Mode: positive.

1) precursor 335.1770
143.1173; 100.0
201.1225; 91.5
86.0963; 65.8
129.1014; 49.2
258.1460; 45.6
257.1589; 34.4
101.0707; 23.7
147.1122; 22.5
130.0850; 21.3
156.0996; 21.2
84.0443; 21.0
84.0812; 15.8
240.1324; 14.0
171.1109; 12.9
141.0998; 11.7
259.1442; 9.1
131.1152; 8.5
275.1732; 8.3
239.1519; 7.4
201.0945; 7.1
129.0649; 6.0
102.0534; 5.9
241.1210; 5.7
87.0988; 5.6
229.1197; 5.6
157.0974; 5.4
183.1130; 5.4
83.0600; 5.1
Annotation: Small ions: 129.0649 C5H9N2O2+, 102.0534 C4H8NO2+, 101.0707 C4H9N2O+, 86.0963 C5H12N+, 84.0812 C5H10N+, 84.0443 C4H6NO+, 83.0600 C4H7N2+. Often a marker: 86.0963 (leucine or isoleucine immonium), 84.0812 (lysine or pipecolate immonium), 84.0443 (glutamate or glutamine fragment); isomers are possible. No formula scored well. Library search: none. RT 2.9 min.

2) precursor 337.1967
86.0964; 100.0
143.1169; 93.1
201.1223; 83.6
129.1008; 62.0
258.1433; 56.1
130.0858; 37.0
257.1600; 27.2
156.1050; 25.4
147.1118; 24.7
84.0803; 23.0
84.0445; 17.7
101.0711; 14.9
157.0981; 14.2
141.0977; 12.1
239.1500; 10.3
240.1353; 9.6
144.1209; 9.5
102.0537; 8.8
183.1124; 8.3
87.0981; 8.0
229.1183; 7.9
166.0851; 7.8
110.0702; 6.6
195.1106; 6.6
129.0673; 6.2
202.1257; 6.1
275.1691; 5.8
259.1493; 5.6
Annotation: Small ions: 102.0537 C4H8NO2+, 101.0711 C4H9N2O+, 86.0964 C5H12N+, 84.0803 C5H10N+, 84.0445 C4H6NO+. Often a marker: 86.0964 (leucine or isoleucine immonium), 84.0803 (lysine or pipecolate immonium), 84.0445 (glutamate or glutamine fragment); isomers are possible. Candidate ion formulas, none certain: C14H29N2O7+ 0.19. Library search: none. RT 2.9 min.

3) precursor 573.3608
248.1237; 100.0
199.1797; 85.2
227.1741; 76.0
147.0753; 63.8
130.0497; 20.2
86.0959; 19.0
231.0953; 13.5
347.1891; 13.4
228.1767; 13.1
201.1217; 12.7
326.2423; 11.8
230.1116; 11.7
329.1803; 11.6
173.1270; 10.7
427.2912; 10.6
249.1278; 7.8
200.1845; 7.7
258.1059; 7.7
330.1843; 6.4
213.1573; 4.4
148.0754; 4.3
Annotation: [M+H]+ of C26H48N6O8; a weak lead is CCC(C)C(NC(=O)C(N)CC(C)C)C(=O)NC(C(=O)NC(C(=O)NC(CCC(N)=O)C(=O)O)C(C)O)C(C)C or something close to it. RT 3.3 min.
Fragment ions: 86.0959 C5H12N+; 130.0497 C5H8NO3+; 147.0753 C5H11N2O3+; 148.0754 C9H10NO+; 173.1270 C8H17N2O2+; 199.1797 C11H23N2O+; 201.1217 C9H17N2O3+; 227.1741 C12H23N2O2+; 230.1116 C9H16N3O4+; 231.0953 C9H15N2O5+; 248.1237 C9H18N3O5+; 326.2423 C17H32N3O3+; 329.1803 C14H25N4O5+; 330.1843 C11H28N3O8+; 427.2912 C21H39N4O5+
Ranked candidates for C26H48N6O8 [M+H]+: 0.25 CCC(C)C(NC(=O)C(N)CC(C)C)C(=O)NC(C(=O)NC(C(=O)NC(CCC(N)=O)C(=O)O)C(C)O)C(C)C; 0.75 none of these

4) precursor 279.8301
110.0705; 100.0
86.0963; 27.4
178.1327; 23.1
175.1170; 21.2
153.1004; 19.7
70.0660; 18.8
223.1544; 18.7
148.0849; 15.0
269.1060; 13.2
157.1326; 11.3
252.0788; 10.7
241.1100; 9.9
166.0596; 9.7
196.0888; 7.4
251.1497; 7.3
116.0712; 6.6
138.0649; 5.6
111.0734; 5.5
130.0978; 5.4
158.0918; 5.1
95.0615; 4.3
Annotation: Small ions: 70.0660 C4H8N+. Often a marker: 70.0660 (proline immonium); isomers are possible. No formula scored well. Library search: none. RT 3.4 min.

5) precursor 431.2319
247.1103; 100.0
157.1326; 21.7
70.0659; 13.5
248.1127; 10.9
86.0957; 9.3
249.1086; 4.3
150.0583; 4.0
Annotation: [M+H]+ of C19H34N4O5S; a weak lead is CCC(C)C(NC(=O)C(C)N)C(=O)N1CCCC1C(=O)NC(CCSC)C(=O)O or something close to it. Likely class: Polypeptides. RT 3.5 min.
Fragment ions: 70.0659 C4H8N+; 86.0957 C5H12N+; 150.0583 C5H12NO2S+; 157.1326 C8H17N2O+; 247.1103 C10H19N2O3S+
Ranked candidates for C19H34N4O5S [M+H]+: 0.35 CCC(C)C(NC(=O)C(C)N)C(=O)N1CCCC1C(=O)NC(CCSC)C(=O)O; 0.18 CSCCC(NC(=O)C1CCCN1C(=O)C(CC(C)C)NC(=O)C(C)N)C(=O)O; 0.47 none of these

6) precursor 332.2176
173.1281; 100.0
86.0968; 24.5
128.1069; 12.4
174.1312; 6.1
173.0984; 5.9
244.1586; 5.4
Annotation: [M+H]+ of C15H29N3O5; a weak lead is Ser-Ile-Leu, CCC(C)C(NC(=O)C(N)CO)C(=O)NC(CC(C)C)C(=O)O or something close to it. Likely class: Carboxylic acids and derivatives. RT 3.6 min.
Fragment ions: 86.0968 C5H12N+; 128.1069 C7H14NO+; 173.1281 C8H17N2O2+
Ranked candidates for C15H29N3O5 [M+H]+: 0.16 Ser-Ile-Ile, CCC(C)C(NC(=O)C(NC(=O)C(N)CO)C(C)CC)C(=O)O; 0.10 Ser-Ile-Leu, CCC(C)C(NC(=O)C(N)CO)C(=O)NC(CC(C)C)C(=O)O; 0.04 Ser-Leu-Leu, CC(C)CC(NC(=O)C(CC(C)C)NC(=O)C(N)CO)C(=O)O; 0.04 Ser-Leu-Ile, CCC(C)C(NC(=O)C(CC(C)C)NC(=O)C(N)CO)C(=O)O; 0.66 none of these

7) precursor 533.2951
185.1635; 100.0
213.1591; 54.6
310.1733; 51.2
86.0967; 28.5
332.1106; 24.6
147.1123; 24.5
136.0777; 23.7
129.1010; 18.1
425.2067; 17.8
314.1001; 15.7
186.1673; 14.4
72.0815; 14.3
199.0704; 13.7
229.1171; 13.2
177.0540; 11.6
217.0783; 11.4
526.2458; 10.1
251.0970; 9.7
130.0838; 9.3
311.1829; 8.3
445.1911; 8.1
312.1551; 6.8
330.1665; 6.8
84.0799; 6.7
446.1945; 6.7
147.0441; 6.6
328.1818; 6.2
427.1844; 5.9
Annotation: Small ions: 86.0967 C5H12N+, 84.0799 C5H10N+, 72.0815 C4H10N+. Often a marker: 86.0967 (leucine or isoleucine immonium); isomers are possible. No formula scored well. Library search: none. RT 3.8 min.

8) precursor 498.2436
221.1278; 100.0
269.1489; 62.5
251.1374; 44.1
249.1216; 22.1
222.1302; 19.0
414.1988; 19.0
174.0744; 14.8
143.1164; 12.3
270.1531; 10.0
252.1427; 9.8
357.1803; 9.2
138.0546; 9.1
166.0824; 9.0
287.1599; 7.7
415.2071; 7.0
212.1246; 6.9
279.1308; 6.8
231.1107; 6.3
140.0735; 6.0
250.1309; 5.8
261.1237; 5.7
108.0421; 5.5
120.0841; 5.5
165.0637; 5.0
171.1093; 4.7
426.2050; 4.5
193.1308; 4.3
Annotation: Candidate ion formulas, none certain: C23H36N3O9+ 0.10. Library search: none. RT 3.8 min.

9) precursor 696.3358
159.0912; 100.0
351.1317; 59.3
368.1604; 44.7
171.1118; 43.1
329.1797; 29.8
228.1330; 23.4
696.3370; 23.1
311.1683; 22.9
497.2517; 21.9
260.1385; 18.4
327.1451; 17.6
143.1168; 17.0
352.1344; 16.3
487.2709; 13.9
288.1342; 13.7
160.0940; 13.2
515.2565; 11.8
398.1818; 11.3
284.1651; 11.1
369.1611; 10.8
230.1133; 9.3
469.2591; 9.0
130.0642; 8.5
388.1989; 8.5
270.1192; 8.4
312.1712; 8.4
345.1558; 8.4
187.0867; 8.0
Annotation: [M+H]+ of C34H45N7O9; a weak lead is CC(NC(=O)C(N)C(C)C)C(=O)NCC(=O)NC(C(=O)NC(Cc1c[nH]c2ccccc12)C(=O)NC(Cc1ccc(O)cc1)C(=O)O)C(C)O or something close to it. Likely class: Polypeptides. RT 3.8 min.
Fragment ions: 130.0642 C9H8N+; 143.1168 C7H15N2O+; 159.0912 C10H11N2+; 171.1118 C8H15N2O2+; 187.0867 C11H11N2O+; 228.1330 C10H18N3O3+; 260.1385 C14H18N3O2+; 270.1192 C10H16N5O4+; 696.3370 precursor
Ranked candidates for C34H45N7O9 [M+H]+: 0.41 CC(NC(=O)C(N)C(C)C)C(=O)NCC(=O)NC(C(=O)NC(Cc1c[nH]c2ccccc12)C(=O)NC(Cc1ccc(O)cc1)C(=O)O)C(C)O; 0.59 none of these

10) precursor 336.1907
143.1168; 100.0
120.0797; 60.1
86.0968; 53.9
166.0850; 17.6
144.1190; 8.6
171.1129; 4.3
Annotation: [M+H]+ of C17H25N3O4; a weak lead is Gly-Leu-Phe, CC(C)CC(NC(=O)CN)C(=O)NC(Cc1ccccc1)C(=O)O or something close to it. RT 3.8 min.
Fragment ions: 86.0968 C5H12N+; 120.0797 C8H10N+; 143.1168 C7H15N2O+; 166.0850 C9H12NO2+; 171.1129 C8H15N2O2+
Ranked candidates for C17H25N3O4 [M+H]+: 0.29 Gly-Leu-Phe, CC(C)CC(NC(=O)CN)C(=O)NC(Cc1ccccc1)C(=O)O; 0.03 Gly-Ile-Phe, CCC(C)C(NC(=O)CN)C(=O)NC(Cc1ccccc1)C(=O)O; 0.68 none of these

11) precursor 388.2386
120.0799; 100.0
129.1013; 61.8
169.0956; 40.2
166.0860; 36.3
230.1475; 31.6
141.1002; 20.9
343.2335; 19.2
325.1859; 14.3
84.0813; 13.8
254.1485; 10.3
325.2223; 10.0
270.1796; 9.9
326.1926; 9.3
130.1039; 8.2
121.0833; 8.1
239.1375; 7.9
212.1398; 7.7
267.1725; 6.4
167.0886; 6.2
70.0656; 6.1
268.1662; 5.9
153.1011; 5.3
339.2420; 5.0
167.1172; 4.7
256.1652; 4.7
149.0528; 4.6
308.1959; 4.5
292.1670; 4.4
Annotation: Small ions: 120.0799 C8H10N+, 84.0813 C5H10N+, 70.0656 C4H8N+. Often a marker: 120.0799 (phenylalanine immonium); isomers are possible. No formula scored well. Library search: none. RT 4.0 min.

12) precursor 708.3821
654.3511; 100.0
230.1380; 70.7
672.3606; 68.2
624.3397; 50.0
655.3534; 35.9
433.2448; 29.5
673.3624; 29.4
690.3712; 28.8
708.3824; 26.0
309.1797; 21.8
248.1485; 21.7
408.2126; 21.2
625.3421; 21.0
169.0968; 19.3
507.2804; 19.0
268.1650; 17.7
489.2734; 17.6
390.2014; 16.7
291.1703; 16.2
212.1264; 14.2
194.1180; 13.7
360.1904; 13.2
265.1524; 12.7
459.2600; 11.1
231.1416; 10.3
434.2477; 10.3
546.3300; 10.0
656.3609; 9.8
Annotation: Tentative composition C34H54N5O11+. RT 4.1 min.
Fragment ions: 169.0968 C8H13N2O2+; 194.1180 C11H16NO2+; 212.1264 C11H18NO3+; 265.1524 C14H21N2O3+; 268.1650 C13H22N3O3+; 291.1703 C16H23N2O3+; 309.1797 C16H25N2O4+; 360.1904 C19H26N3O4+; 390.2014 C20H28N3O5+; 433.2448 C22H33N4O5+; 489.2734 C18H41N4O11+; 624.3397 C33H46N5O7+ (CH8O4 lost); 654.3511 C34H48N5O8+ (3 H2O lost); 672.3606 C34H50N5O9+ (2 H2O lost); 690.3712 C34H52N5O10+ (H2O lost); 708.3824 precursor

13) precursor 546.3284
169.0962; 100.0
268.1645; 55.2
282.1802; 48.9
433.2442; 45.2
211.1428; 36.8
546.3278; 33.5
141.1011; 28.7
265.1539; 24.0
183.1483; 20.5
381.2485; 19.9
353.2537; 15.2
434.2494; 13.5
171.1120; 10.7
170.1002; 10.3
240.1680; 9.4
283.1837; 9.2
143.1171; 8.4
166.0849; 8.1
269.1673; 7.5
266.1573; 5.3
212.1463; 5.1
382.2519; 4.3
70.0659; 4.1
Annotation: [M+H]+ of C28H43N5O6; a weak lead is CCC(C)C(N)C(=O)N1CCCC1C(=O)NC(C)C(=O)NC(C(=O)NC(Cc1ccccc1)C(=O)O)C(C)C or something close to it. Likely class: Polypeptides. RT 4.2 min.
Fragment ions: 70.0659 C4H8N+; 141.1011 C7H13N2O+; 143.1171 C7H15N2O+; 166.0849 C9H12NO2+; 169.0962 C8H13N2O2+; 171.1120 C8H15N2O2+; 183.1483 C10H19N2O+; 211.1428 C11H19N2O2+; 240.1680 C12H22N3O2+; 265.1539 C14H21N2O3+; 268.1645 C13H22N3O3+; 282.1802 C14H24N3O3+; 353.2537 C18H33N4O3+; 381.2485 C19H33N4O4+; 546.3278 precursor
Ranked candidates for C28H43N5O6 [M+H]+: 0.41 CCC(C)C(N)C(=O)N1CCCC1C(=O)NC(C)C(=O)NC(C(=O)NC(Cc1ccccc1)C(=O)O)C(C)C; 0.04 CC(C)CC(N)C(=O)N1CCCC1C(=O)NC(C)C(=O)NC(C(=O)NC(Cc1ccccc1)C(=O)O)C(C)C (in silico); 0.55 none of these

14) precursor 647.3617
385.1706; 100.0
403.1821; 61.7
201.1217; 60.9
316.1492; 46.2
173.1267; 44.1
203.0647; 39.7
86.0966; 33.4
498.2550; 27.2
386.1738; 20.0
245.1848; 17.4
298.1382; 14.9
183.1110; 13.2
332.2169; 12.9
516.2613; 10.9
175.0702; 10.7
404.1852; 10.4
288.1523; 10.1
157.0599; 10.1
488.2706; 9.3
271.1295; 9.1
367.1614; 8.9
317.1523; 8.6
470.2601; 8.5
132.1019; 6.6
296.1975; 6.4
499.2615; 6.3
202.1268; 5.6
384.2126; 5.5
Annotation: [M+H]+ of C28H50N6O11; a weak lead is CCC(C)C(NC(=O)C(CC(=O)O)NC(=O)C(N)CO)C(=O)NC(CO)C(=O)NC(CC(C)C)C(=O)NC(CC(C)C)C(=O)O or something close to it. RT 4.2 min.
Fragment ions: 86.0966 C5H12N+; 132.1019 C6H14NO2+; 157.0599 C6H9N2O3+; 173.1267 C8H17N2O2+; 175.0702 C6H11N2O4+; 183.1110 C9H15N2O2+; 201.1217 C9H17N2O3+; 203.0647 C7H11N2O5+; 245.1848 C12H25N2O3+; 298.1382 C13H20N3O5+; 316.1492 C13H22N3O6+; 332.2169 C15H30N3O5+; 367.1614 C16H23N4O6+; 384.2126 C18H30N3O6+; 403.1821 C16H27N4O8+; 516.2613 C22H38N5O9+

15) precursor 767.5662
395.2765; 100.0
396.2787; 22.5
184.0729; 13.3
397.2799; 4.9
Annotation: Tentative composition C42H80NaO10+. RT 8.9 min.
Fragment ions: 184.0729 C9H12O4+•

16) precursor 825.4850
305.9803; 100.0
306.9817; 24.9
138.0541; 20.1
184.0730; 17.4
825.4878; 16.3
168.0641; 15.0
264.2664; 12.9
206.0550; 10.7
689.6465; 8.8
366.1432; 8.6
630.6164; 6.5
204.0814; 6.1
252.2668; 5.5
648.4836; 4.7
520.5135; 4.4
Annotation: Tentative composition C46H75KO8P+. This ion alone may not settle the call. RT 9.4 min.

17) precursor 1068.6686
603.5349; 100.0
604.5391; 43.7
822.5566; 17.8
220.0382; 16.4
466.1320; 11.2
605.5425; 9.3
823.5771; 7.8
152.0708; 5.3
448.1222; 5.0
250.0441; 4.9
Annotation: Ion C53H99NO18P+, likely [M+H]+ of C53H98NO18P; structure open. This scan alone may not settle the call. RT 9.8 min.
Fragment ions: 152.0708 C8H10NO2+; 603.5349 C39H71O4+; 822.5566 C42H80NO14+
Ranked candidates for C53H98NO18P [M+H]+: 0.10 CCCCCCCCC=CCCCCCCCC(=O)OCC(COP(=O)(O)OCCNCC1(O)OCC(O)C(OC2OC(CO)C(O)C(O)C2O)C1O)OC(=O)CCCCCCCC=CCCCCCCCC (in silico); 0.90 none of these

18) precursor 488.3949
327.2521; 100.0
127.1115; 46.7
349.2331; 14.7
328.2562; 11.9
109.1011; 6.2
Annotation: Tentative composition C27H54NO6+. RT 10.3 min.
Fragment ions: 109.1011 C8H13+; 127.1115 C8H15O+; 327.2521 C19H35O4+

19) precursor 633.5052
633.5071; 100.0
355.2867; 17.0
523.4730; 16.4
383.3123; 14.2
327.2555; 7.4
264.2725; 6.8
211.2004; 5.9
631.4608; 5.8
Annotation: Composition C37H70NaO6+; not identified further. This scan alone may not settle the call. RT 10.5 min.

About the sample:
Source given for the study: food metagenome
Mass spectrometer: maXis
Extract: ethanol-water
Material: beverage
Method: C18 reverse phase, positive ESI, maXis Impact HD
Project: GFOP - Food - Plate1-26;28
Keywords: Food, Global FoodOmics, GFOP, Beverage
MassIVE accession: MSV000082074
